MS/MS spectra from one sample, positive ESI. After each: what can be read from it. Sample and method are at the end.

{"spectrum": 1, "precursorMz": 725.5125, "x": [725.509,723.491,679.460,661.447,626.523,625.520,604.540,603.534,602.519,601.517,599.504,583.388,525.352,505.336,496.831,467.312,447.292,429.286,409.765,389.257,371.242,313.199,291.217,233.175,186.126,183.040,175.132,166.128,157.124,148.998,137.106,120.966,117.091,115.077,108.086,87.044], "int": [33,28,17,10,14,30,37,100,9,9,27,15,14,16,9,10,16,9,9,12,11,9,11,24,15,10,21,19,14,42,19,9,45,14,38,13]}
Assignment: The ion is C41H74O8P+. This scan alone may not settle the call. It comes off at 10.7 min.

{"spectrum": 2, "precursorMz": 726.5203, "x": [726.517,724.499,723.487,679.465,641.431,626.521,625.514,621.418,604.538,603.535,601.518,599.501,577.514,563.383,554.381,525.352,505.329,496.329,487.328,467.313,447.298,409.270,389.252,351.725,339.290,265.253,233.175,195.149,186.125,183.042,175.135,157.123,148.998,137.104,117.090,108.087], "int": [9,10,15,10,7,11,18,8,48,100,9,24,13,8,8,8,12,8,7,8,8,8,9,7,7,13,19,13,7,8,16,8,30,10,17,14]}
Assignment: Small ions: 157.123 C9H17O2+. No confident formula. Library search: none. It comes off at 10.6 min.

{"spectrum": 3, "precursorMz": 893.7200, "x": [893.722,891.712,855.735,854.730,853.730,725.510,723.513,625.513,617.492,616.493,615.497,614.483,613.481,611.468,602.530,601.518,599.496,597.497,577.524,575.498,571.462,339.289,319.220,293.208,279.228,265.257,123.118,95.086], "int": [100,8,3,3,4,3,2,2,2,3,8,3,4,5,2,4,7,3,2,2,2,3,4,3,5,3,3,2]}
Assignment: Best ion formula, uncertain: C55H98NaO7+. This spectrum alone may not be enough to confirm it. It comes off at 10.7 min.

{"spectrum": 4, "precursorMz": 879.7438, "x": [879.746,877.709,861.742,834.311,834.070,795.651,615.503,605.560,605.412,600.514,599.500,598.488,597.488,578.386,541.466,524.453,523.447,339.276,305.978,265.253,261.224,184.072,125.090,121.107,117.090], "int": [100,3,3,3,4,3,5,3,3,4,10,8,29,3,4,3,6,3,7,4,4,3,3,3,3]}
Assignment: Ion C57H99O6+, likely [M+H]+ of C57H98O6; structure open. It comes off at 10.6 min.

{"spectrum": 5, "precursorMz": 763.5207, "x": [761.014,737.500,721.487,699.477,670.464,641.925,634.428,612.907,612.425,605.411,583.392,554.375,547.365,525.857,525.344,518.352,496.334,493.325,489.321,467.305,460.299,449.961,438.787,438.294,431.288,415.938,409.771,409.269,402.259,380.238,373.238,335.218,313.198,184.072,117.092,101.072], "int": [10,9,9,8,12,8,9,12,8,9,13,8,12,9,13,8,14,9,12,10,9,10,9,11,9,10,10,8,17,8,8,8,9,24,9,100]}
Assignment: Small ions: 117.092 C6H13O2+, 101.072 C4H9N2O+. No confident formula. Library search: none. It comes off at 11.8 min.

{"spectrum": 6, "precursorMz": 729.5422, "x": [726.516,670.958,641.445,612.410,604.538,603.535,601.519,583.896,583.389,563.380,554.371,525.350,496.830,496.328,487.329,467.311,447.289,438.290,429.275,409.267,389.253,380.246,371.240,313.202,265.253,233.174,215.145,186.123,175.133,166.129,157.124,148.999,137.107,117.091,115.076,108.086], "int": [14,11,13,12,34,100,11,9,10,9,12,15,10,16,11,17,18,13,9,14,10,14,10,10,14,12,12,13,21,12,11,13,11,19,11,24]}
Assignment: Ion C41H78O8P+, likely [M+H]+ of C41H77O8P; structure open. It comes off at 10.7 min.

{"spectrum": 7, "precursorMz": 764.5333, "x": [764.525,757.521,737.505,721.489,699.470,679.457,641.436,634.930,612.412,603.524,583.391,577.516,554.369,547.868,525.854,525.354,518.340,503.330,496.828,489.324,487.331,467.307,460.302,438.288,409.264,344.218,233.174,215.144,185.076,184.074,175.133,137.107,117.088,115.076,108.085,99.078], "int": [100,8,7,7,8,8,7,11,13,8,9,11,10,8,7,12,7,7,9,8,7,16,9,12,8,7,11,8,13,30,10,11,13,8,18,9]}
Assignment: Small ions: 137.107 C8H13N2+, 115.076 C6H11O2+. No confident formula. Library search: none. It comes off at 11.1 min.

{"spectrum": 8, "precursorMz": 879.7472, "x": [879.743,877.726,834.573,834.322,834.071,600.505,599.505,598.492,597.487,577.521,541.454,523.452,339.284,305.979,265.250,261.221,149.134,147.118,135.117,109.099], "int": [100,6,4,4,5,7,13,15,30,4,5,6,3,6,4,6,4,3,3,3], "annotation": ["C57H99O6+ precursor","","","","","","C39H67O4+","","C39H65O4+","C37H69O4+","","C36H59O2+","","","","C18H29O+","","C11H15+","C10H15+",""]}
Assignment: Ion C57H99O6+, likely [M+H]+ of C57H98O6; structure open. Likely class: Glycerolipids. This scan alone may not settle the call. It comes off at 10.7 min.

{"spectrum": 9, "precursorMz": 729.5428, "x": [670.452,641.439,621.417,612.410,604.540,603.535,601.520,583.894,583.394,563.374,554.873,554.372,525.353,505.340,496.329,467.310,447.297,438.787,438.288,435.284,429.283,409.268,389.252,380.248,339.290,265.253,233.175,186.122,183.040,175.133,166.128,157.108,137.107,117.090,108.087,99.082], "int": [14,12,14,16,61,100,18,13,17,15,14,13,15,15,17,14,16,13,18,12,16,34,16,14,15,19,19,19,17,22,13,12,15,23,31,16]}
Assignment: Ion C41H78O8P+, likely [M+H]+ of C41H77O8P; structure open. It comes off at 10.7 min.

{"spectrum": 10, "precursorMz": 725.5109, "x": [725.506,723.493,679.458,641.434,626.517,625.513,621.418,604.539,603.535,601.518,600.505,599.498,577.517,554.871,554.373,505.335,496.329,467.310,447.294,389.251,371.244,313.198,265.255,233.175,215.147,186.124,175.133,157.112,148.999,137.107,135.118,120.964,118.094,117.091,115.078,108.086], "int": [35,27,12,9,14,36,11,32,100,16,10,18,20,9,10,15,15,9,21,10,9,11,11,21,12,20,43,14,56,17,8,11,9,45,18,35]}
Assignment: The ion is C41H74O8P+. This scan alone may not settle the call. It comes off at 10.8 min.

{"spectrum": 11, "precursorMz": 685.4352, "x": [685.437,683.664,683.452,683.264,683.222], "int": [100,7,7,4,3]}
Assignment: Best ion formula, uncertain: C37H67O7P2+. This scan alone may not settle the call. It comes off at 11.7 min.

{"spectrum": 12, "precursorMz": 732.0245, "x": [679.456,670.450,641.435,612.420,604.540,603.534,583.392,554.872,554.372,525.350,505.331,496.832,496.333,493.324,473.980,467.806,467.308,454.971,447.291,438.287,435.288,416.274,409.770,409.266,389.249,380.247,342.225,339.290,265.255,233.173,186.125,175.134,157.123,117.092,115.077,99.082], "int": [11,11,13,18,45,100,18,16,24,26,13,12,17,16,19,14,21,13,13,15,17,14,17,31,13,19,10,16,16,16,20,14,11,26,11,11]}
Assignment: Small ions: 157.123 C9H17O2+, 117.092 C6H13O2+. No confident formula. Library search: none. It comes off at 10.8 min.

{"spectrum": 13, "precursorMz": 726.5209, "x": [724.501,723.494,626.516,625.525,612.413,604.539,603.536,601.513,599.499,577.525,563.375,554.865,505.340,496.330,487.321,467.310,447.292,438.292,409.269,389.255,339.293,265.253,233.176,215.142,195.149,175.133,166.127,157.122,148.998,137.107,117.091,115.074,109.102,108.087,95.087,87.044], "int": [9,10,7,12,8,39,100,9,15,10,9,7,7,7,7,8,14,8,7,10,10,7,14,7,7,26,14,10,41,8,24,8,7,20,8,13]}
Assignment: Small ions: 157.122 C9H17O2+, 137.107 C8H13N2+, 109.102 C8H13+, 87.044 C4H7O2+. No confident formula. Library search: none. It comes off at 10.7 min.

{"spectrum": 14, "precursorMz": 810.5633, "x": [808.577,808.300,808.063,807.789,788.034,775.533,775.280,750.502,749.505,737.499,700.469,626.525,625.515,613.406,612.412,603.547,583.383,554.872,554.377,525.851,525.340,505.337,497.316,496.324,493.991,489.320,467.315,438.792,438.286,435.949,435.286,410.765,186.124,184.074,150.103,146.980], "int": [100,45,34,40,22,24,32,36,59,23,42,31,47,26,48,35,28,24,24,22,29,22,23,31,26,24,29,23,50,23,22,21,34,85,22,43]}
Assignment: Best ion formula, uncertain: C45H81NO9P+. It comes off at 11.8 min.

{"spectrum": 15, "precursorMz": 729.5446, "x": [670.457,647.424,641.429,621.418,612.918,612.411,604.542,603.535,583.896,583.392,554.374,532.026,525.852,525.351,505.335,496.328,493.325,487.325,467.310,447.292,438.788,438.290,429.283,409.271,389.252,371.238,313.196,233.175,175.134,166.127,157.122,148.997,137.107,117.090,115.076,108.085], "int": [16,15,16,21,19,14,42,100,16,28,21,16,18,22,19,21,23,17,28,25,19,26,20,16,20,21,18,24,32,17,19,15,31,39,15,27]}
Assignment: Ion C41H78O8P+, likely [M+H]+ of C41H77O8P; structure open. It comes off at 10.9 min.

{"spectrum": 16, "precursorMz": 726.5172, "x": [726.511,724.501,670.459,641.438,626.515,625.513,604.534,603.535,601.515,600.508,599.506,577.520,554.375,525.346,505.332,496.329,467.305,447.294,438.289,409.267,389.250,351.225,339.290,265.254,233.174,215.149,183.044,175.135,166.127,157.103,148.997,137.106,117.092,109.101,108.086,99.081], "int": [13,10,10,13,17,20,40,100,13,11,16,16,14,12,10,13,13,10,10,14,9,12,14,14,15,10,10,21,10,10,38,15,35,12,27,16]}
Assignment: Small ions: 117.092 C6H13O2+, 109.101 C8H13+, 99.081 C6H11O+. No confident formula. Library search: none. It comes off at 10.8 min.

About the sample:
Mass spectrometer: maXis
Study design: Grain, plant, animal-feed and complex food samples from the Global FoodOmics project were profiled by untargeted LC-MS/MS. The design is a survey of many different foods with no intervention.
Sample: run type: blank; method: C18 RP-UHPLC, positive mode LC-MS/MS, Bruker maXis Impact
Study: GFOP - Food - Plate22 grain complex
